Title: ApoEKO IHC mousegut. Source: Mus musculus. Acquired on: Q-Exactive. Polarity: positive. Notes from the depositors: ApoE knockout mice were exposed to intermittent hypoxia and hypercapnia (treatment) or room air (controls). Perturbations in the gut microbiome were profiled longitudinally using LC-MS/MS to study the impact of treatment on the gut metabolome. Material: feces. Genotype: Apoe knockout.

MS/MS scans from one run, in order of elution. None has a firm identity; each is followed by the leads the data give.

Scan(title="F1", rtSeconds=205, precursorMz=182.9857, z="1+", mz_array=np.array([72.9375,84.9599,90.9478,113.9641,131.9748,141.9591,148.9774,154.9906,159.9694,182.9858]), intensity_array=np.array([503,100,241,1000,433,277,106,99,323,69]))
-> Reads as inorganic or metal-containing ion.

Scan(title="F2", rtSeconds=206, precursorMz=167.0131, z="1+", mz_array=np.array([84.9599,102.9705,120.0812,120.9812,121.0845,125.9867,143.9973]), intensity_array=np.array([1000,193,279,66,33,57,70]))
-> Likely calcium adduct ion: CaC5H7N2O2+.

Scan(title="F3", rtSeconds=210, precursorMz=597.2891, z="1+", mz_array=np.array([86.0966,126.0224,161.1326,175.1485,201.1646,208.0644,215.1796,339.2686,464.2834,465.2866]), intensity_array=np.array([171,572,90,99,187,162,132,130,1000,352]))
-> Likely Taurochenodeoxycholic acid 3-sulfate, CC(CCC(=O)NCCS(=O)(=O)O)C1CCC2C3C(O)CC4CC(OS(=O)(=O)O)CCC4(C)C3CCC12C or a close isomer (C26H45NO9S2, [M+NH4]+).
Peak assignments: 86.0966 C5H12N+; 126.0224 C2H8NO3S+; 161.1326 C12H17+; 175.1485 C13H19+; 201.1646 C15H21+; 208.0644 C7H14NO4S+; 215.1796 C16H23+; 339.2686 C24H35O+
Ranked candidates for C26H45NO9S2 [M+NH4]+: Taurochenodeoxycholic acid 3-sulfate, CC(CCC(=O)NCCS(=O)(=O)O)C1CCC2C3C(O)CC4CC(OS(=O)(=O)O)CCC4(C)C3CCC12C 0.38; Taurochenodeoxycholic acid 7-sulfate, CC(CCC(=O)NCCS(=O)(=O)O)C1CCC2C3C(OS(=O)(=O)O)CC4CC(O)CCC4(C)C3CCC12C 0.12; taurodeoxycholic acid 3-sulfate, CC(CCC(=O)NCCS(=O)(=O)O)C1CCC2C3CCC4CC(OS(=O)(=O)O)CCC4(C)C3CC(O)C12C 0.09; not listed 0.41

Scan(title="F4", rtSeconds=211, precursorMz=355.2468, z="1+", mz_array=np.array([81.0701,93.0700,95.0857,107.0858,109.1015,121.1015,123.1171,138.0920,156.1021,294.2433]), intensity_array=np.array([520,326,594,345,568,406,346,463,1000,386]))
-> Ion formula probably C20H35O5+. This ion alone may not settle the call.
Peak assignments: 81.0701 C6H9+; 93.0700 C7H9+; 95.0857 C7H11+; 107.0858 C8H11+; 109.1015 C8H13+; 121.1015 C9H13+; 123.1171 C9H15+

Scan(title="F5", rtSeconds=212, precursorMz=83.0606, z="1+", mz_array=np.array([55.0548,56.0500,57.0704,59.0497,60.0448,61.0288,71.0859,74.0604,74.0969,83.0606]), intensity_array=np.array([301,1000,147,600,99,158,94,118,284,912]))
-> Tentatively Fomepizole, Cc1cn[nH]c1 (C4H6N2, [M+H]+).

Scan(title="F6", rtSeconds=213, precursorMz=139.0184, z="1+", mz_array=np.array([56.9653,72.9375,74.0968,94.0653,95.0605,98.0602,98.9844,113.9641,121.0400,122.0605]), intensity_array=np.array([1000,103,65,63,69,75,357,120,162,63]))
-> No confident match or formula.

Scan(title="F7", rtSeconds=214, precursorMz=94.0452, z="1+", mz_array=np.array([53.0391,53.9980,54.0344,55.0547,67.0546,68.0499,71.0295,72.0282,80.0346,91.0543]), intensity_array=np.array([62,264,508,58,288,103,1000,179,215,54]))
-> No confident match or formula.

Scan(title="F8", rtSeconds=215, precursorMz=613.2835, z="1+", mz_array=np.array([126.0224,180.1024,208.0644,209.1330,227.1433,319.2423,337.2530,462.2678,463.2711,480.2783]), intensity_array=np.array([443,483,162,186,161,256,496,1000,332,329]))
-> Ion formula C26H49N2O10S2+; adduct and structure open.
Peak assignments: 126.0224 C2H8NO3S+; 180.1024 C10H14NO2+; 208.0644 C7H14NO4S+; 227.1433 C16H19O+
